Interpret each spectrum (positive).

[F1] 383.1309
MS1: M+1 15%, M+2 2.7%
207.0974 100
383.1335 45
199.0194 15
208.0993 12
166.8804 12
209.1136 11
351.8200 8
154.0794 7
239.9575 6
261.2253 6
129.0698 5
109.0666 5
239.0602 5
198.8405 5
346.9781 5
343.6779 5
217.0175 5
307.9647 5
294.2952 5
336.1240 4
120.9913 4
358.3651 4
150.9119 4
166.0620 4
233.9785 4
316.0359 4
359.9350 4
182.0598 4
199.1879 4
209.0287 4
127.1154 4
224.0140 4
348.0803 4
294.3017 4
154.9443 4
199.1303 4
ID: Ion formula probably C16H24NaO9+. This scan alone may not settle the call. It comes off at 3.7 min. Collision energy 15.

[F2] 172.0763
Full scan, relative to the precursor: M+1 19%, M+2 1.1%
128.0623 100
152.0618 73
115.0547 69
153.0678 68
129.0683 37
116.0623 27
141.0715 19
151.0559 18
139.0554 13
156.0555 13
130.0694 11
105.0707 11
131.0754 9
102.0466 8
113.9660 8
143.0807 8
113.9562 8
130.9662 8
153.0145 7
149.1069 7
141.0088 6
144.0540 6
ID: Ion formula probably C11H10NO+. It comes off at 3.7 min. Collision energy 15.

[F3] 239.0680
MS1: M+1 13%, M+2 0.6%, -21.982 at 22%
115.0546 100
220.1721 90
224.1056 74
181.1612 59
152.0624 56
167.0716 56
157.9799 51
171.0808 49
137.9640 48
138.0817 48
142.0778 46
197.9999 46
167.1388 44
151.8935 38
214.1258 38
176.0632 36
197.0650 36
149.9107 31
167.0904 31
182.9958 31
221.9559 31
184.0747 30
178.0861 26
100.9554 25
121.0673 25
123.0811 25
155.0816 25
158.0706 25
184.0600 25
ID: Ion formula C13H12NaO3+; adduct and structure open. This ion alone may not settle the call. Much of the strong signal is not assigned to this ion. It comes off at 3.8 min. Collision energy 15.

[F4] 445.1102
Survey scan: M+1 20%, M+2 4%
269.0775 100 C14H14NaO4+ (loss of C6H8O6)
273.0736 45
153.0178 44 C7H5O4+
226.0069 27
270.0823 15
153.0227 13
147.0453 13 C9H7O2+
302.9764 13
320.9908 12
423.6828 11
445.1076 10 precursor
326.9671 9
226.0749 9
166.0580 8
171.0822 8
358.2785 7
425.7309 7
250.1131 7
300.9592 7
237.9167 7
289.7156 6
163.0363 6 C7H8NaO3+
175.8344 6
204.9997 6 C6H5O8+
368.9563 6
150.9154 6
199.0189 6
153.0693 6 C12H9+
285.0222 6
217.9686 6
245.8237 6
272.9124 6
342.7432 6
414.3051 6
301.9114 5
318.9942 5
ID: Ion formula probably C20H22NaO10+. Confidence 0.60. It comes off at 3.9 min. Collision energy 15.

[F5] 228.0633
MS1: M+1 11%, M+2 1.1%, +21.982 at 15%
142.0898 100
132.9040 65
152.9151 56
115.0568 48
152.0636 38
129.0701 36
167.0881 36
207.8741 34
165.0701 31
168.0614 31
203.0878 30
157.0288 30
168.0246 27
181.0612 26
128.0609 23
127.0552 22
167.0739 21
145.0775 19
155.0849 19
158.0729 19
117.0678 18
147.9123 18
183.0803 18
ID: Low-mass fragments fit 129.0701 C10H9+, 127.0552 C10H7+. It comes off at 3.9 min. Collision energy 15.

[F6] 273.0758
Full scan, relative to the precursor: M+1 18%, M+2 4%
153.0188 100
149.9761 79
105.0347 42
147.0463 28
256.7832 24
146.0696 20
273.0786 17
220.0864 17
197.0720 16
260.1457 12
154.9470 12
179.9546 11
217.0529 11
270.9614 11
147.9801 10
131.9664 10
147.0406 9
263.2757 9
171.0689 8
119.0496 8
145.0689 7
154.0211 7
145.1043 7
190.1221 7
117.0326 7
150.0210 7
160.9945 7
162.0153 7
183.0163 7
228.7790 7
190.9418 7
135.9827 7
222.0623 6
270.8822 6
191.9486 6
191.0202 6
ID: Ion formula probably C15H13O5+. Much of the strong signal is not assigned to this ion. It comes off at 3.9 min. Collision energy 15.

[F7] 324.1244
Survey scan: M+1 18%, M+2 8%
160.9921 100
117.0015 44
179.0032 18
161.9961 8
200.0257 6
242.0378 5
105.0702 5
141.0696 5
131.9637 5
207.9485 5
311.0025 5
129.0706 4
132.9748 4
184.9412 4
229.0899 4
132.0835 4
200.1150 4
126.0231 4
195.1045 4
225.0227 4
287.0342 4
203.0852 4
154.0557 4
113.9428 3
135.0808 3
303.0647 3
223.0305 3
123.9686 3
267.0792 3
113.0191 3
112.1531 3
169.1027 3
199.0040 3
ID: Low-mass fragments fit 105.0702 C8H9+. Tentative formulas, best first: C16H22NO4S+ 0.14. It comes off at 3.9 min. Collision energy 15.

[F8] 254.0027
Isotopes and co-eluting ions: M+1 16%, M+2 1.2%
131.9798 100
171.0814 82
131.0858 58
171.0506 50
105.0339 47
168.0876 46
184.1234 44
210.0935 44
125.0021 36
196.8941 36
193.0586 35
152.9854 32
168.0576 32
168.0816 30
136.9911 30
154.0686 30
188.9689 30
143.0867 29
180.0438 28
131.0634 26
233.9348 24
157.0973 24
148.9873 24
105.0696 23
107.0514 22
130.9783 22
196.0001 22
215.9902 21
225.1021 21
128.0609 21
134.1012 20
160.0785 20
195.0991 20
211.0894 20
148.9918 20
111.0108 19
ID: Not annotated. It comes off at 4.0 min. Collision energy 15.

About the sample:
Mass spectrometer: Waters SYNAPT G2-S
